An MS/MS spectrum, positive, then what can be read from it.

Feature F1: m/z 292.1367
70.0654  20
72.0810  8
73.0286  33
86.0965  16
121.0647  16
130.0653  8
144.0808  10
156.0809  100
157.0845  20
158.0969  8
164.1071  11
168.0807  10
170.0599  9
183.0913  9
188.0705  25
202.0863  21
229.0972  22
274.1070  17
Best ion formula, uncertain: C16H22NO2S+. Estimated probability 0.57. Observed at 2.0 min.
Peaks: 202.0863 = C12H12NO2+ loss of C4H10S; 188.0705 = C11H10NO2+; 170.0599 = C11H8NO+; 168.0807 = C12H10N+; 164.1071 = C10H14NO+; 158.0969 = C11H12N+; 156.0809 = C11H10N+; 144.0808 = C10H10N+; 130.0653 = C9H8N+; 121.0647 = C8H9O+; 86.0965 = C5H12N+; 73.0286 = C3H5O2+; 72.0810 = C4H10N+; 70.0654 = C4H8N+

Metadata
Source: Homo sapiens
Mass spectrometer: Q Exactive
Study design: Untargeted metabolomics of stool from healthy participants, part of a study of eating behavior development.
Material: stool
Clinical group: healthy
Extract: ethanol-water (9:1)
Method: C18 RP-UHPLC, Q Exactive, positive mode
Dataset: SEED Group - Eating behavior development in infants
